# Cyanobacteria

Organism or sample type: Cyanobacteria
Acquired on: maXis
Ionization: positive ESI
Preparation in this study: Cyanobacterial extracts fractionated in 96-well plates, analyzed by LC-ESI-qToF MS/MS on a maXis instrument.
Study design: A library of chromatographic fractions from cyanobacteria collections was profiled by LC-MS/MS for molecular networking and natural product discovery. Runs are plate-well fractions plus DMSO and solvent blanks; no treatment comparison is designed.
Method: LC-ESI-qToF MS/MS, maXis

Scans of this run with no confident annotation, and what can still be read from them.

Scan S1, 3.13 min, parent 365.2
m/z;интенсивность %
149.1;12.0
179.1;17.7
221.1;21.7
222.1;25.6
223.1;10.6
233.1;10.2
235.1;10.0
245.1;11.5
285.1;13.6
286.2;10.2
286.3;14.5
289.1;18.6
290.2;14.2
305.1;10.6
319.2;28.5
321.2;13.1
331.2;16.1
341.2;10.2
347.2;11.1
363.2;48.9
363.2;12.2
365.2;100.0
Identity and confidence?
Best ion formula, uncertain: C18H30NaO6+. This scan alone may not settle the call.

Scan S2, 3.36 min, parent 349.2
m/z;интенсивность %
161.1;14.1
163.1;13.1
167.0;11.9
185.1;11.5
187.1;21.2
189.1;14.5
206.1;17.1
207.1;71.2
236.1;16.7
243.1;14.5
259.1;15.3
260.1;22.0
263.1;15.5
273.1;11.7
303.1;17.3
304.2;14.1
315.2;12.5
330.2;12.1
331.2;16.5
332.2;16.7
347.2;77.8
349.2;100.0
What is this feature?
Best ion formula, uncertain: C18H30NaO5+. This scan alone may not settle the call.

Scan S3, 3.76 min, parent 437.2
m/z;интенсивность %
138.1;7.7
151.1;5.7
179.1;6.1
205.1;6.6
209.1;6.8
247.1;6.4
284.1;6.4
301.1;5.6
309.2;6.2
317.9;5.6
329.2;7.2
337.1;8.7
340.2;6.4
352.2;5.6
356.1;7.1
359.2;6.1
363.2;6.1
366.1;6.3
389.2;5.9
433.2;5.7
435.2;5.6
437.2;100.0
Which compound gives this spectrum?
Best ion formula, uncertain: C24H30NaO6+. Another ion of the same compound would help confirm this.

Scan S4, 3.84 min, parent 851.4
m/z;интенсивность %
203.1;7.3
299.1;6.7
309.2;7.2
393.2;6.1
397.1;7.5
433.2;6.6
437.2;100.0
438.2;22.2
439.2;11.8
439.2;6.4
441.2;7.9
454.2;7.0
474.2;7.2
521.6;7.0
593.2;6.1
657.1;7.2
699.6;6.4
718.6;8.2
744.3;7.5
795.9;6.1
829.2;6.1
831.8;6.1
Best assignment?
Best ion formula, uncertain: C48H60NaO12+. This scan alone may not settle the call. (p = 0.72)

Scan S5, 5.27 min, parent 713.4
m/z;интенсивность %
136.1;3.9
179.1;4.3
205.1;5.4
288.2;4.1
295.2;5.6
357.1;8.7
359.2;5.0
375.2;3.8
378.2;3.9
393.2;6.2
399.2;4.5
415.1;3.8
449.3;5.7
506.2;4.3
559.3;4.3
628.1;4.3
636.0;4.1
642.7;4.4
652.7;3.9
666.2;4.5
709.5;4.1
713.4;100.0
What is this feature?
Best ion formula, uncertain: C36H66NaO12+. Another ion of the same compound would help confirm this.

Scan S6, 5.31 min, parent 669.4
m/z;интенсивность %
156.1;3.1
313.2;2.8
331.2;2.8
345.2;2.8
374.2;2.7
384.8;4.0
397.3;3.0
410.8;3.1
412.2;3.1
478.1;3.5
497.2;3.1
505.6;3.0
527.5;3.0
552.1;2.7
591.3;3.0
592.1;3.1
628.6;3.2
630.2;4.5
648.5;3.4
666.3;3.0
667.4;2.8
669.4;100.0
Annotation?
Best ion formula, uncertain: C34H62NaO11+. Another ion of the same compound would help confirm this.

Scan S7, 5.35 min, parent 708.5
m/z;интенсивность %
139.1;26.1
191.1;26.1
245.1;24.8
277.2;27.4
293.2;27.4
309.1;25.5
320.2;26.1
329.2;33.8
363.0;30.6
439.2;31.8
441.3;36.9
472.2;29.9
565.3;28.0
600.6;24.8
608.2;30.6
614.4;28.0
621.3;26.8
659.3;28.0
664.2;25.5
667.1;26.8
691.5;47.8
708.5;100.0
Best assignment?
Best ion formula, uncertain: C36H70NO12+. Another ion of the same compound would help confirm this.

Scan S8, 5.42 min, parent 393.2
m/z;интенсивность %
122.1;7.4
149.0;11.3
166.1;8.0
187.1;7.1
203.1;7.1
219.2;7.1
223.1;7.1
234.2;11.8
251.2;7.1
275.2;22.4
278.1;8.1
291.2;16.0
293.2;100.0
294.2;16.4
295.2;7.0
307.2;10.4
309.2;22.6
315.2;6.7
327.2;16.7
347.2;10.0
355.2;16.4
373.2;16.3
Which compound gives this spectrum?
Best ion formula, uncertain: C20H34NaO6+. This scan alone may not settle the call. (p = 0.72)

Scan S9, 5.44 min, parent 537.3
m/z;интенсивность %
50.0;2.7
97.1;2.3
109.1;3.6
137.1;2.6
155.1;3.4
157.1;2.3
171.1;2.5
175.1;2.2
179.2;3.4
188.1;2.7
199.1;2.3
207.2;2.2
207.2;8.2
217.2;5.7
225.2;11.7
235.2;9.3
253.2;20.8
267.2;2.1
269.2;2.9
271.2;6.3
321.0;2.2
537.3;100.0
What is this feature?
Best ion formula, uncertain: C28H50NaO8+. This scan alone may not settle the call. (p = 0.68).
Structure candidates for C28H50O8 [M+Na]+, most likely first: 0.24 CC(C)(C)CC(C)(C)c1ccc(OCCOCCOCCOCCOCCOCCOCCO)cc1 | 0.76 none of these

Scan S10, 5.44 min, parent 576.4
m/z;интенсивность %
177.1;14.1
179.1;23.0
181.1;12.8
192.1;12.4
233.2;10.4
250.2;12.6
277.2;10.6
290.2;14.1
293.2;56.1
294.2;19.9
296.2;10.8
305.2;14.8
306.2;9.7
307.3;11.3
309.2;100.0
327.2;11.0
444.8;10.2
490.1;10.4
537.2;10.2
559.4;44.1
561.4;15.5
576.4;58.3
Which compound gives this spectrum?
[M+NH4]+ of C30H54O9; best candidate, uncertain: Anapoe-X-114, CC(C)(C)CC(C)(C)c1ccc(OCCOCCOCCOCCOCCOCCOCCOCCO)cc1. This scan alone may not settle the call. (p = 0.66).
Structure candidates for C30H54O9 [M+NH4]+, most likely first: 0.66 Anapoe-X-114, CC(C)(C)CC(C)(C)c1ccc(OCCOCCOCCOCCOCCOCCOCCOCCO)cc1 | 0.03 CCCCCCCCc1ccc(OCCOCCOCCOCCOCCOCCOCCOCCO)cc1 | 0.31 none of these

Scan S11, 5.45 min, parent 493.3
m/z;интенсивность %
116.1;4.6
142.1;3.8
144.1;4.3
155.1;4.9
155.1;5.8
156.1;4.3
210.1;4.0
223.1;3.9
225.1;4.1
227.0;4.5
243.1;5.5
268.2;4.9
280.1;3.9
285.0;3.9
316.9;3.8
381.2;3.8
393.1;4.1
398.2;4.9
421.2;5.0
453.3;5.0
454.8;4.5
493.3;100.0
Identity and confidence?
Composition C26H46NaO7+; not identified further. Another ion of the same compound would help confirm this.

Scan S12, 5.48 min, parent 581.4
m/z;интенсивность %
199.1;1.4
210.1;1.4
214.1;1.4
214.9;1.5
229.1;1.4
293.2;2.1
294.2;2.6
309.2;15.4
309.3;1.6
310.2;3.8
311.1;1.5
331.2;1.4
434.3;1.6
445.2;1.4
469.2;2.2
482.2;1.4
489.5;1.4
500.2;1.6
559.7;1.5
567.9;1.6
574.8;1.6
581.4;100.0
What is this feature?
[M+Na]+ of C30H54O9; best candidate, uncertain: Anapoe-X-114, CC(C)(C)CC(C)(C)c1ccc(OCCOCCOCCOCCOCCOCCOCCOCCO)cc1. Another ion of the same compound would help confirm this. (p = 0.60)

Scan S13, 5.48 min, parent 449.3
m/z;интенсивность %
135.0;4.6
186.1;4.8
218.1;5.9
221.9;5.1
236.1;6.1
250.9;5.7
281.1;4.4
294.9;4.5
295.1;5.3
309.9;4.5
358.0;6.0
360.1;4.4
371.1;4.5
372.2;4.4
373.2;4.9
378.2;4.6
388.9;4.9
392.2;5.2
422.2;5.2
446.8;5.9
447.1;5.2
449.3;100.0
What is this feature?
Composition C24H42NaO6+; not identified further. Another ion of the same compound would help confirm this.

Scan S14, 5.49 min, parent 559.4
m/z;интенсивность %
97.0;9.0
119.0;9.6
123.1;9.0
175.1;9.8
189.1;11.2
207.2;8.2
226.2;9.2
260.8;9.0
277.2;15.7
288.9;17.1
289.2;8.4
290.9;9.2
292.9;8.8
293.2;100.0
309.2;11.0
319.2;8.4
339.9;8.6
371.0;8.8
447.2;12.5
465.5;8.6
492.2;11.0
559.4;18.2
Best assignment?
Best ion formula, uncertain: C30H55O9+. Another ion of the same compound would help confirm this. (p = 0.60)

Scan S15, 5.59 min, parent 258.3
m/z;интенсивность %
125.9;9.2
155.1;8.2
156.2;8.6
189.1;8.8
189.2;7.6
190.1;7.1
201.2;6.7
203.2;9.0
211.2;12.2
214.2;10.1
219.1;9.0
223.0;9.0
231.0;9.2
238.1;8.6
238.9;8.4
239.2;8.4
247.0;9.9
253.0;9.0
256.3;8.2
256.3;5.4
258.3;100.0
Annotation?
Best ion formula, uncertain: C16H36NO+. This scan alone may not settle the call.

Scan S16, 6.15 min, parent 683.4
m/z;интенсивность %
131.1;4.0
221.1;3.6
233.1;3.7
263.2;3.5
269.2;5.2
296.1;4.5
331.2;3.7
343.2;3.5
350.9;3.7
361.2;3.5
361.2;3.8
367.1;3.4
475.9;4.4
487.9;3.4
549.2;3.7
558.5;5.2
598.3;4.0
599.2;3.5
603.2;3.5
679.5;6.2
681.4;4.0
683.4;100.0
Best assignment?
Best ion formula, uncertain: C35H64NaO11+. Another ion of the same compound would help confirm this.

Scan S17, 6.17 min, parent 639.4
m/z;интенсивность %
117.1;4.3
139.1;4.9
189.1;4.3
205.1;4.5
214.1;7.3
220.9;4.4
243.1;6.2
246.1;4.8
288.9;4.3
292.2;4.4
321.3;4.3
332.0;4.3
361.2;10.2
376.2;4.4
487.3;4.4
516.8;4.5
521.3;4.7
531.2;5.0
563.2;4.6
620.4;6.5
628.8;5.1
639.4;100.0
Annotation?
Best ion formula, uncertain: C33H60NaO10+. Another ion of the same compound would help confirm this.

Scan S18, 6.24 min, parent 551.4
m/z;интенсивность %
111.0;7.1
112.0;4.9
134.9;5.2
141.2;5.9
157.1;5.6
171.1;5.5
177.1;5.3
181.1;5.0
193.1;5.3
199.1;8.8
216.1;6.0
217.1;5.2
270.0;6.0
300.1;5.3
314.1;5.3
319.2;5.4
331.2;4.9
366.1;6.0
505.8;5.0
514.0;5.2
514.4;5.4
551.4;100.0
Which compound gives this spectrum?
Best ion formula, uncertain: C29H52NaO8+. Another ion of the same compound would help confirm this.

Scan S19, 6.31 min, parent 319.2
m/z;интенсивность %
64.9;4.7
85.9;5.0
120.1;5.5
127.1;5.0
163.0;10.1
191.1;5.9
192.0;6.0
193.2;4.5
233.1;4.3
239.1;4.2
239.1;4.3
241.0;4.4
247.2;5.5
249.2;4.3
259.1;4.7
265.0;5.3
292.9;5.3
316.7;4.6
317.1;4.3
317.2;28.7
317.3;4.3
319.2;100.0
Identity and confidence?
Best ion formula, uncertain: C18H32NaO3+. Another ion of the same compound would help confirm this.

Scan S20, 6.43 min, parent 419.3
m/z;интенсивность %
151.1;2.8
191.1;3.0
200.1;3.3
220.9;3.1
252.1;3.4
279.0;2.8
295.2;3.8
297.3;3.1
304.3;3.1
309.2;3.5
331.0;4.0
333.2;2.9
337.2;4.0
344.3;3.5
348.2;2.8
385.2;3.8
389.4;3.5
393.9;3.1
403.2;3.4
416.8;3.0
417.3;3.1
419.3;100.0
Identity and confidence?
Best ion formula, uncertain: C23H40NaO5+. Another ion of the same compound would help confirm this.

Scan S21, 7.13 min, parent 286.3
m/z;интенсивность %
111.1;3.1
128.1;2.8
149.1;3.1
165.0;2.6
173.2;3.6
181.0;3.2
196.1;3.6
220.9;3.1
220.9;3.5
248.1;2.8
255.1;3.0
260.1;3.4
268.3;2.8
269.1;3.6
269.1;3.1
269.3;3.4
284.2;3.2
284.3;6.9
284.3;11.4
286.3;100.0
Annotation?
Best ion formula, uncertain: C18H40NO+. This scan alone may not settle the call.

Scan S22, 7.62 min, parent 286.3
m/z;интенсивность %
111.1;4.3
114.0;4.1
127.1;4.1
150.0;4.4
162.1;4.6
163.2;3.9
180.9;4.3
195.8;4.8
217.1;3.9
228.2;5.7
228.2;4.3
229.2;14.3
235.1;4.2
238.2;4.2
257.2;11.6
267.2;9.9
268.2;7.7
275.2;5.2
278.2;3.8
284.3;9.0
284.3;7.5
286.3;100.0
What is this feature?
Best ion formula, uncertain: C18H40NO+. This scan alone may not settle the call.
